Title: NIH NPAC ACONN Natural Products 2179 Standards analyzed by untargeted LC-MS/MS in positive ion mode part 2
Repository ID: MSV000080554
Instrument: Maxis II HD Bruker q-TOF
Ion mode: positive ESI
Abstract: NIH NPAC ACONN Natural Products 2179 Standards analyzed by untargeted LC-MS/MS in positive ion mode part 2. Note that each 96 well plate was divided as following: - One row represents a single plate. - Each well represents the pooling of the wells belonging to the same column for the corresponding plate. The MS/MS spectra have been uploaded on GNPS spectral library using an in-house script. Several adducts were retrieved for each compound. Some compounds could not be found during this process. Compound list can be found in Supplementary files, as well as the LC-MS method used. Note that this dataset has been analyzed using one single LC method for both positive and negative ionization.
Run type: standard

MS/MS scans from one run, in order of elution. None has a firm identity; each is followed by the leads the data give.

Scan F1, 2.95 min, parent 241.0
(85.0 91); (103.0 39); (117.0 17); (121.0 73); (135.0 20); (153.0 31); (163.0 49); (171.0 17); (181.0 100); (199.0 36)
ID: Likely inorganic or metal-containing ion. Confidence 0.80.

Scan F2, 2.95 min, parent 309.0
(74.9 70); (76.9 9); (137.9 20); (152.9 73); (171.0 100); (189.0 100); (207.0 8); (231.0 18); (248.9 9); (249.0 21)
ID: Likely inorganic or metal-containing ion. Confidence 0.80.

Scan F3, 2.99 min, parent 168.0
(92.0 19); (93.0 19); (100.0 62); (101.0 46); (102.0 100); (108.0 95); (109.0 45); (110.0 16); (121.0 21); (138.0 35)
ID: Reads as magnesium adduct ion (MgC5H8N2OS+). Confidence 0.67.

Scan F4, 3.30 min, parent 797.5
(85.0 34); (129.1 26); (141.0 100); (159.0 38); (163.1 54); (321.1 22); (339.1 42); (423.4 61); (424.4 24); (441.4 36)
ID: C42H69O14+; most likely C42H68O14 as [M+H]+. No structure assigned. Confidence 0.75.
Candidates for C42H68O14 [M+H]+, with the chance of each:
CC1(C)CCC2(CO)C(O)CC3(C)C(=CCC4C5(C)CCC(OC6OC(C(=O)O)C(O)C(OC7OC(CO)C(O)C(O)C7O)C6O)C(C)(C)C5CCC43C)C2C1 0.15
CC1(C)CCC2(CO)C(O)CC3(C)C(=CCC4C5(C)CCC(OC6OC(C(=O)O)C(O)C(O)C6OC6OC(CO)C(O)C(O)C6O)C(C)(C)C5CCC43C)C2C1 0.06
not listed 0.79

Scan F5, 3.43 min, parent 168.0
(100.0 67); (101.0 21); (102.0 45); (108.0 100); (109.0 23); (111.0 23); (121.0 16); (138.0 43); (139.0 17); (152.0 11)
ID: Reads as magnesium adduct ion (MgC5H8N2OS+). Confidence 0.67.

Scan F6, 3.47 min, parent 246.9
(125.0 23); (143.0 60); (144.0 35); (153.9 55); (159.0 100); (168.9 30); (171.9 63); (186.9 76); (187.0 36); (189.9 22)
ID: Likely inorganic or metal-containing ion. A better scan would help confirm this. Confidence 0.58.

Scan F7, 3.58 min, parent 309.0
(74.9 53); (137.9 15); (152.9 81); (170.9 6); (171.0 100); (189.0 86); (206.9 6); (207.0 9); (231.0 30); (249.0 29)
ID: Likely inorganic or metal-containing ion. Confidence 0.80.

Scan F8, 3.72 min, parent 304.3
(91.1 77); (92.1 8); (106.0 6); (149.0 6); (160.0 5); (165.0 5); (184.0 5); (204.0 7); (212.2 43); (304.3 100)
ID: Tentative composition C21H38N+. A better scan would help confirm this. Confidence 0.88.

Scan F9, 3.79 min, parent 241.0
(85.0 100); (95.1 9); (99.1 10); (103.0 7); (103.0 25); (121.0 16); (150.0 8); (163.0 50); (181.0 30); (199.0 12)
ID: Likely inorganic or metal-containing ion. Confidence 0.80.

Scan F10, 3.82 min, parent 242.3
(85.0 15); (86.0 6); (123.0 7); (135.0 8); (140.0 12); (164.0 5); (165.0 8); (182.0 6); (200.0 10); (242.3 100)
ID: Tentative composition C16H36N+. A better scan would help confirm this.

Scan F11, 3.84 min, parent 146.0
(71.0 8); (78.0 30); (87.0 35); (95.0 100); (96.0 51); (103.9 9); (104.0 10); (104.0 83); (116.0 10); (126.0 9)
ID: Likely inorganic or metal-containing ion. A better scan would help confirm this. Confidence 0.65.

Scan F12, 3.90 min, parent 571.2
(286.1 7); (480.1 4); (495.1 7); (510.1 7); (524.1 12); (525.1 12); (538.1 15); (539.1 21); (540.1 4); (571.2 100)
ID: C32H27O10+; most likely C32H26O10 as [M+H]+. No structure assigned. A better scan would help confirm this. Confidence 0.74.

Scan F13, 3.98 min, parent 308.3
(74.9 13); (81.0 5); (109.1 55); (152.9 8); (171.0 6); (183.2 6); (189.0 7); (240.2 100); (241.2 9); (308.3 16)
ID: C18H34N3O+; most likely C18H33N3O as [M+H]+. No structure assigned. Class: Fatty Acyls. Confidence 0.77.
Candidates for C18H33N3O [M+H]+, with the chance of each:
CCCCCCCCCCCC(=O)NCCCn1cccn1 (in silico) 0.16
not listed 0.84

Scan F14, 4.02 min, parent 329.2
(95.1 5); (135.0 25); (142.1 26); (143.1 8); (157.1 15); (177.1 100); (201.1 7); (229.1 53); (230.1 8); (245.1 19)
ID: C20H25O4+; most likely C20H24O4 as [M+H]+. No structure assigned. A better scan would help confirm this. Confidence 0.76.

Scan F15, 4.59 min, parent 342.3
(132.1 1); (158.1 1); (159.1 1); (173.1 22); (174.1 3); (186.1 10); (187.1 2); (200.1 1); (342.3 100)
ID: Tentatively Dihydroevocarpine, CCCCCCCCCCCCCc1cc(=O)c2ccccc2n1C or a related isomer (C23H35NO, [M+H]+). Confidence 0.62.
Candidates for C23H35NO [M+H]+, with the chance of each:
Dihydroevocarpine, CCCCCCCCCCCCCc1cc(=O)c2ccccc2n1C 0.62
not listed 0.38

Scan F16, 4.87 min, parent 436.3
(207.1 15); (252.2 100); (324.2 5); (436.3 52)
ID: C23H43NNaO5+; most likely C23H43NO5 as [M+Na]+. No structure assigned. Another ion of the same compound would help confirm this. Confidence 0.89.

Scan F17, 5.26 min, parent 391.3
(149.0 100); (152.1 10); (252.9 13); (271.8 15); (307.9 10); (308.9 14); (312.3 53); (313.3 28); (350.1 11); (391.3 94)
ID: Tentative composition C24H39O4+. A better scan would help confirm this.

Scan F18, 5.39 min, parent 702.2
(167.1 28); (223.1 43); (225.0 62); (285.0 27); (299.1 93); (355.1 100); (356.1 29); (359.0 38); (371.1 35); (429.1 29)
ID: Likely siloxane background ion. Confidence 0.95.

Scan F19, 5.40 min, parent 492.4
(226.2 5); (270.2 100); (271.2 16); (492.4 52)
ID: Tentatively 2-[dodecanoyl(2-hydroxyethyl)amino]ethyl dodecanoate, CCCCCCCCCCCC(=O)OCCN(CCO)C(=O)CCCCCCCCCCC or a related isomer (C28H55NO4, [M+Na]+). Confidence 0.54.
Candidates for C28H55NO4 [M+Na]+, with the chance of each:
2-[dodecanoyl(2-hydroxyethyl)amino]ethyl dodecanoate, CCCCCCCCCCCC(=O)OCCN(CCO)C(=O)CCCCCCCCCCC 0.54
not listed 0.46

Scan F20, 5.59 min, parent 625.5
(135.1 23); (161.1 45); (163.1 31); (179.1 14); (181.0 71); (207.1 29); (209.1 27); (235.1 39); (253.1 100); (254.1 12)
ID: Main product ions: 253.1 C12H13O6+, 181.0 C9H9O4+. Tentative composition C36H65O8+. Confidence 0.59.

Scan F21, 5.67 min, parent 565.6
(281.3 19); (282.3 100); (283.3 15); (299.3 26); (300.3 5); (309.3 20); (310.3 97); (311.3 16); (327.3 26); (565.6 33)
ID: Main product ions: 327.3 C20H43N2O+, 310.3 C20H40NO+, 309.3 C20H41N2+, 299.3 C18H39N2O+, 282.3 C18H36NO+, 281.3 C18H37N2+. Likely N-[2-(hexadecanoylamino)ethyl]octadecanamide, CCCCCCCCCCCCCCCCCC(=O)NCCNC(=O)CCCCCCCCCCCCCCC or a close isomer (C36H72N2O2, [M+H]+). Class: Fatty Acyls. Confidence 0.73.
Candidates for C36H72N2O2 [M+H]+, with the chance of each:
N-[2-(hexadecanoylamino)ethyl]octadecanamide, CCCCCCCCCCCCCCCCCC(=O)NCCNC(=O)CCCCCCCCCCCCCCC 0.73
not listed 0.27

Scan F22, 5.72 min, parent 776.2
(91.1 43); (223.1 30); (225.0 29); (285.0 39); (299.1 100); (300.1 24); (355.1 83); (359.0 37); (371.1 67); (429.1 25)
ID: Likely siloxane background ion. Confidence 0.95.

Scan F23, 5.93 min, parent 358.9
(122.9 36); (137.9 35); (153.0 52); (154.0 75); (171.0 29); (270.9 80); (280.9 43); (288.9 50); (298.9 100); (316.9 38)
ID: Likely inorganic or metal-containing ion. A better scan would help confirm this. Confidence 0.69.

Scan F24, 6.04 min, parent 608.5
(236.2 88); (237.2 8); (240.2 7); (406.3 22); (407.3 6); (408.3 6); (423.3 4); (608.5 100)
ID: Tentative composition C35H62NO7+. A better scan would help confirm this. Confidence 0.75.

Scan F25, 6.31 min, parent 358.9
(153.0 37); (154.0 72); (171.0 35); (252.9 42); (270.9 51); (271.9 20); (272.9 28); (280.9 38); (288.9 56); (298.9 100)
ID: Likely inorganic or metal-containing ion. A better scan would help confirm this. Confidence 0.74.

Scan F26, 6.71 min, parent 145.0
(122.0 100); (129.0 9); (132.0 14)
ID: Tentative composition C5H2N2NaS+.

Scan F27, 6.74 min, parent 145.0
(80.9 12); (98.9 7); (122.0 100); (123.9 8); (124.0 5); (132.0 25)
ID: Reads as chromium adduct ion (CrC2H7NO3+). A better scan would help confirm this. Confidence 0.72.

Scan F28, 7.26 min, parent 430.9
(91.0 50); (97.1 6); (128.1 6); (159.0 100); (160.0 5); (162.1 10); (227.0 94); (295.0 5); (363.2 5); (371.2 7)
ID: Likely inorganic or metal-containing ion. Confidence 0.80.

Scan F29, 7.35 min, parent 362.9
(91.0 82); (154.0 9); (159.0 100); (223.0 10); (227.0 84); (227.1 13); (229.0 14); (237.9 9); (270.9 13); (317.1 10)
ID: Likely inorganic or metal-containing ion. Confidence 0.80.

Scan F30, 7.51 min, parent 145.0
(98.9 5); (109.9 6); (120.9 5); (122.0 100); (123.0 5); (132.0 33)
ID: Reads as chromium adduct ion (CrC2H7NO3+). A better scan would help confirm this. Confidence 0.78.
